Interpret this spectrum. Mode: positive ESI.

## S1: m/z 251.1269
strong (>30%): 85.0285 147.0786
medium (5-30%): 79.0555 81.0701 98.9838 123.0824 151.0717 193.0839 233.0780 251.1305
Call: Low-mass fragments fit 85.0285 C4H5O2+, 81.0701 C6H9+. No formula scored well. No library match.

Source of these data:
Source: Homo sapiens
Acquired on: 6545 Q-TOF LC/MS
Data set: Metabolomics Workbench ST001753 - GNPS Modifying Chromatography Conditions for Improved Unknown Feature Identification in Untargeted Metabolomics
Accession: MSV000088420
